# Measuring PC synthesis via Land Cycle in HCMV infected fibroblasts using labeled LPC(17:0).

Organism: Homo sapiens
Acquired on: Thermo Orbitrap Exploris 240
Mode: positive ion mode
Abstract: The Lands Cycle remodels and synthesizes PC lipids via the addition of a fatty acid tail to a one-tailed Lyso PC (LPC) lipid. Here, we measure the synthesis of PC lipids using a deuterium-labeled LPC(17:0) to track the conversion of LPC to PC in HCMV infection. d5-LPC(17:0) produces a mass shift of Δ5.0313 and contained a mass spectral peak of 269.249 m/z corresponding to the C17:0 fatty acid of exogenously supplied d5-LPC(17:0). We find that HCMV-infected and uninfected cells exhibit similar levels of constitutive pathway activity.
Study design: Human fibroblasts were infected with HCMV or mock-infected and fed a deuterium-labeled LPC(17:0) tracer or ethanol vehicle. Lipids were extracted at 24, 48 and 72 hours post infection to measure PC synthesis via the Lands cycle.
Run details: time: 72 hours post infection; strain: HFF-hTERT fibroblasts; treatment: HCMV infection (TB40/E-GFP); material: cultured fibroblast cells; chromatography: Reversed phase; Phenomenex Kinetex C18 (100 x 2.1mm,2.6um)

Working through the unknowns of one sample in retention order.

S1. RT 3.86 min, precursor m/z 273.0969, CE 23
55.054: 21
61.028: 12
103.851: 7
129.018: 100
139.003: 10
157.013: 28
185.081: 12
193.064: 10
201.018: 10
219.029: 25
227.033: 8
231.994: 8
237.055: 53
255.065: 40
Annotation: Unknown.

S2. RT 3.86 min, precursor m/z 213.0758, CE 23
55.042: 10
57.070: 21 C4H9+
57.986: 9
65.077: 9
98.068: 10
132.988: 12
139.003: 66
157.013: 81 C6H5O5+
201.024: 100
202.065: 17
207.037: 10
Annotation: C10H13O5+; most likely C10H12O5 as [M+H]+. No structure assigned. Likely class: Furans. This scan alone may not settle the call.
Ranked candidates for C10H12O5 [M+H]+: 2-butoxycarbonylfuran-3-carboxylic acid, CCCCOC(=O)c1occc1C(=O)O (0.08) | 3-butoxycarbonylfuran-2-carboxylic acid, CCCCOC(=O)c1ccoc1C(=O)O (0.03) | something else (0.89)

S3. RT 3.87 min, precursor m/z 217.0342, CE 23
61.028: 31 C2H5O2+
73.916: 6
105.923: 5
121.963: 5
129.018: 100 C5H5O4+
147.161: 6
155.070: 7
194.771: 5
203.003: 14
Annotation: Tentative composition C8H9O7+. The call may need more than this one scan.
Ranked candidates for C8H10O8 [M+H-H2O]+: Citric acid acetate, CC(=O)OC(CC(=O)O)(CC(=O)O)C(=O)O (0.07) | Acetyl citrate, CC(=O)OC(=O)CC(O)(CC(=O)O)C(=O)O (0.06) | 3-acetyloxycarbonyl-3-hydroxypentanedioic acid, CC(=O)OC(=O)C(O)(CC(=O)O)CC(=O)O (0.03) | something else (0.84)

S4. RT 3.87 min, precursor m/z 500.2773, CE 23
65.052: 26
74.898: 26
103.024: 25
184.073: 64 C5H15NO4P+
321.126: 26
359.258: 100 C23H35O3+
366.414: 36
385.173: 34
403.960: 29
Annotation: Tentative composition C25H43NO7P+.

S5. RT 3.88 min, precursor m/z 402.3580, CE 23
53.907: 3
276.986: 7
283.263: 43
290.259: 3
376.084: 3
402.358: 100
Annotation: Tentative formulas, best first: C23H48NO4+ (score 0.23, explains 45%).

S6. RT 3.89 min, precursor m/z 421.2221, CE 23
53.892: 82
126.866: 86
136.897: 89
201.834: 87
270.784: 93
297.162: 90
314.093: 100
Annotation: Tentative composition C23H33O7+. This ion alone may not settle the call. Much of the strong signal is not assigned to this ion.

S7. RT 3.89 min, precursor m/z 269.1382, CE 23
51.900: 15
55.010: 15
67.061: 14
139.003: 68
149.047: 14
150.862: 13
157.013: 100 C6H5O5+
248.911: 15
Annotation: The ion is C14H21O5+. This scan alone may not settle the call.

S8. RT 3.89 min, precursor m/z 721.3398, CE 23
82.018: 4
88.103: 5
110.934: 4
155.166: 4
233.220: 4
253.273: 4
270.862: 4
348.977: 5
575.245: 32 C28H40NaO11+
649.318: 12 C32H50NaO12+
682.118: 4
703.811: 4
721.340: 100 precursor
Annotation: Tentative composition C35H54NaO14+. This scan alone may not settle the call.

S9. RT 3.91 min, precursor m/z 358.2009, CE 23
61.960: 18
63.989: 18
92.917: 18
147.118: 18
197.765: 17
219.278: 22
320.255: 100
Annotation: Tentative composition C21H28NO4+. This scan alone may not settle the call. Much of the strong signal is not assigned to this ion.

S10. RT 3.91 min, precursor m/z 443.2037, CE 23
111.859: 6
193.802: 6
284.167: 7
369.131: 50 C19H22NaO6+
443.204: 100 precursor
Annotation: Tentative composition C23H32NaO7+.
Ranked candidates for C23H32O7 [M+Na]+: CC(C)COC(=O)C1C(=O)CC(C)(O)C(C(=O)OCC(C)C)C1c1ccc(O)cc1 (0.15) | CC(C)COC(=O)C1C(=O)CC(C)(O)C(C(=O)OCC(C)C)C1c1cccc(O)c1 (0.05) | something else (0.80)

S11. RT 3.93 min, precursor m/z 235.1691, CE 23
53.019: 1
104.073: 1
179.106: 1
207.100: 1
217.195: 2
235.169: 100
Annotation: Tentative composition C15H23O2+. This scan alone may not settle the call.

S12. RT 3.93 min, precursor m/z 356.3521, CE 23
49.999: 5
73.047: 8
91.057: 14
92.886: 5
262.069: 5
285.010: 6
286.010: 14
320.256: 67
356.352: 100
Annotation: Tentative composition C22H46NO2+. This ion alone may not settle the call. The spectrum may be mixed.

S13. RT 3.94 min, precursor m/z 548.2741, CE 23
88.979: 6
164.008: 25 C2H8NNaO4P+
171.966: 6
323.931: 6
329.839: 6
339.373: 7
385.274: 10 C25H37O3+
407.256: 28
486.246: 7
505.232: 100 C25H39NaO7P+
548.273: 54 precursor
Annotation: A weak lead: LPE 22:6, C27H44NO7P, [M+Na]+.

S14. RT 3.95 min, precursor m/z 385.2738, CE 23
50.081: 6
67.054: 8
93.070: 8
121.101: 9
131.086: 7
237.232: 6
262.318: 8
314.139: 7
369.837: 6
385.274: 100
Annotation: Tentative composition C25H37O3+. Possibly formed in the source.

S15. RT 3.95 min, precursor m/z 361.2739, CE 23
67.054: 9 C5H7+
81.070: 11 C6H9+
91.054: 10 C7H7+
93.070: 11 C7H9+
95.085: 11 C7H11+
109.101: 9 C8H13+
119.086: 12 C9H11+
121.101: 10 C9H13+
129.018: 16
133.101: 13 C10H13+
185.081: 28
203.180: 20 C15H23+
269.226: 9 C20H29+
361.273: 100 precursor
Annotation: The ion is C23H37O3+. Likely class: Glycerolipids. The spectrum may be mixed.

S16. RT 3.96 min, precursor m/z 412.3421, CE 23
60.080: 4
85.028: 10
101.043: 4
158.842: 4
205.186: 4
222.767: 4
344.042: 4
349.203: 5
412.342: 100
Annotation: Tentative composition C24H46NO4+.

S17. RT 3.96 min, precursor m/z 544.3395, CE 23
184.073: 100 C5H15NO4P+
185.077: 24
337.003: 11
425.214: 17
439.526: 12
497.111: 11
Annotation: Tentative composition C28H51NO7P+.

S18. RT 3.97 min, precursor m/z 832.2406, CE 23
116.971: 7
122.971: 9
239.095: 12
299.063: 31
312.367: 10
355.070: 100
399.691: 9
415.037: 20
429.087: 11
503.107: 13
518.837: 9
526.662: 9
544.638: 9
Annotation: Likely siloxane background ion. This scan alone may not settle the call.

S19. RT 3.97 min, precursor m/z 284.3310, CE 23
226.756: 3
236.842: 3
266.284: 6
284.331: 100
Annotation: Tentative composition C19H42N+. The spectrum may be mixed.

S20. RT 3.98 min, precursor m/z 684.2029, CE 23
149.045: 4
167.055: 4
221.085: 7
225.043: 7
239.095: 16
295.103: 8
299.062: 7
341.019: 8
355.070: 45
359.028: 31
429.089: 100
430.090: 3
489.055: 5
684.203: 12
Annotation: Likely siloxane background ion.

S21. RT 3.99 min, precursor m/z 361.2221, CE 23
67.054: 42 C5H7+
81.070: 71 C6H9+
95.085: 47 C7H11+
105.070: 40 C8H9+
107.086: 31 C8H11+
119.085: 74 C9H11+
121.101: 46 C9H13+
129.055: 41 C6H9O3+
133.101: 49 C10H13+
171.117: 37 C13H15+
185.081: 57 C9H13O4+
203.082: 100
203.179: 98 C15H23+
269.227: 51
Annotation: Tentative composition C18H33O7+. This scan alone may not settle the call.

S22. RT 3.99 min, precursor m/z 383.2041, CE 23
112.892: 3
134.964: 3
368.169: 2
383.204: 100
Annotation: Tentative composition C18H32NaO7+. This ion alone may not settle the call.

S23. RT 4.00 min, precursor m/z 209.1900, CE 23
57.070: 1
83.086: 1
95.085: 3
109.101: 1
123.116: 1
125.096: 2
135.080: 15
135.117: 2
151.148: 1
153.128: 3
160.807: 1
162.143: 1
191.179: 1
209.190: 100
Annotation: The ion is C14H25O+.

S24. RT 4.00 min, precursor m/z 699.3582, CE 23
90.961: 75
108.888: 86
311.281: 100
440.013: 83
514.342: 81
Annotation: Tentative composition C35H55O14+. This ion alone may not settle the call. Much of the strong signal is not assigned to this ion.

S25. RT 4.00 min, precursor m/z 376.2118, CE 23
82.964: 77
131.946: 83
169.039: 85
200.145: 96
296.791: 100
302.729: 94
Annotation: Tentative composition C21H30NO5+. This scan alone may not settle the call. Much of the strong signal is not assigned to this ion.

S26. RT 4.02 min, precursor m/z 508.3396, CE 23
141.895: 2
184.073: 100 C5H15NO4P+
213.789: 2
508.332: 11
Annotation: Probably LPC 17:1, C25H50NO7P, as [M+H]+.

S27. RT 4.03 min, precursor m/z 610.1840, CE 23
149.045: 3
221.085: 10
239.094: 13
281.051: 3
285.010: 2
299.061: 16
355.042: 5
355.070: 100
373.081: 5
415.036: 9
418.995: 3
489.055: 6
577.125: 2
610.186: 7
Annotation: Likely siloxane background ion.

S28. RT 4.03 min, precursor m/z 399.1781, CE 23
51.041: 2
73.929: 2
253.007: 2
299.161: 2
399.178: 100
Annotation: Tentative composition C21H28NaO6+. This scan alone may not settle the call.

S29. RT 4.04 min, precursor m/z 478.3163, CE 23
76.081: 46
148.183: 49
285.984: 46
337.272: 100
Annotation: Tentative composition C27H44NO6+. Much of the strong signal is not assigned to this ion.
